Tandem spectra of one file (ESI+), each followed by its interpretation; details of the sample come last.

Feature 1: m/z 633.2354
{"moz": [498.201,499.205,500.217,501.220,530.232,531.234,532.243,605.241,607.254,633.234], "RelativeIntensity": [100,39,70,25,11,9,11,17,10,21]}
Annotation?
Precursor loses CO to 605.241. Ranked ion formulas (unconfirmed): C23H41N2O18+ (score 0.09, explains 86%). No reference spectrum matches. Elutes at 7.3 min.

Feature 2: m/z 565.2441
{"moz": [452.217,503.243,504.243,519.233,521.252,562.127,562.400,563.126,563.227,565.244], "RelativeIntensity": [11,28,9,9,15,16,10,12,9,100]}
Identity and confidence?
Precursor loses CO2 to 521.252, CH2O2 to 519.233. No formula scored well. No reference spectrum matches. Elutes at 7.3 min.

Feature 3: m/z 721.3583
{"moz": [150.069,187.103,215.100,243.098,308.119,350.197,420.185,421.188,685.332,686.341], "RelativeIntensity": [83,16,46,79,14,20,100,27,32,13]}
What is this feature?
Precursor loses 2 H2O to 685.332. No formula scored well. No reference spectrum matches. Elutes at 0.6 min.

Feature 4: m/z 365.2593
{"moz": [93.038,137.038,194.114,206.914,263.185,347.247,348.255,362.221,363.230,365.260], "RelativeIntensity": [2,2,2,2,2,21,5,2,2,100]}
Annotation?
Tentative composition C24H33N2O+. This scan alone may not settle the call. Elutes at 5.2 min.
Peak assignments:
  347.247 C24H31N2+ loss of H2O
  365.260 C24H33N2O+ (precursor)
Candidates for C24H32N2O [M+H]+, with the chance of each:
  CC1C=C2CC(O)CCC2(C)C2CCC3(C)C(c4ncccn4)=CCC3C12 0.08
  CC12CCC3C(CC=C4CC(O)CCC43C)C1CC=C2Cc1ncccn1 0.07
  CC12CCC3C(CC=C4CC(O)CCC43C)C1CC=C2Cc1ccncn1 0.07
  CC12CCC3C(CC=C4CC(O)CCC43C)C1CC=C2Cc1cncnc1 0.05
  CC1C=C2CC(O)CCC2(C)C2CCC3(C)C(c4ccncn4)=CCC3C12 0.04
  something else 0.69

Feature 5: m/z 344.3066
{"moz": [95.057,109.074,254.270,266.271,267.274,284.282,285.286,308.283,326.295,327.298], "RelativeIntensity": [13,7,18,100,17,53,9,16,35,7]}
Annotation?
Precursor loses H2O to 326.295, 2 H2O to 308.283, C2H4O2 to 284.282. No formula scored well. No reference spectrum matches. Elutes at 5.9 min.

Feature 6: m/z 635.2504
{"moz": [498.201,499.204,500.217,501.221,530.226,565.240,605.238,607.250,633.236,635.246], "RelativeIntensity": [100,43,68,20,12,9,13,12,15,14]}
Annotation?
Precursor loses CO to 607.250, CH2O to 605.238. No formula scored well. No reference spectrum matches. Elutes at 7.2 min.

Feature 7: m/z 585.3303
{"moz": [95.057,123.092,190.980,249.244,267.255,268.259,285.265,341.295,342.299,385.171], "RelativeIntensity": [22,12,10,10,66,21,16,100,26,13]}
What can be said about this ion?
Small ions: 123.092 C7H11N2+. No formula scored well. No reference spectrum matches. Elutes at 5.7 min.

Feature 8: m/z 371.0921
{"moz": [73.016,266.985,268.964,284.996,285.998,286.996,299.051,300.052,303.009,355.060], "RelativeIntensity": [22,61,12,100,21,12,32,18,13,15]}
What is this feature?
Ranked ion formulas (unconfirmed): C15H19N2O7S+ (score 0.11, explains 79%). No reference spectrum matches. Elutes at 7.8 min.

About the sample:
Organism or sample type: Cyanobacteria
Mass spectrometer: maXis
Method: C18 reversed phase, ESI, maXis Q-TOF
Study: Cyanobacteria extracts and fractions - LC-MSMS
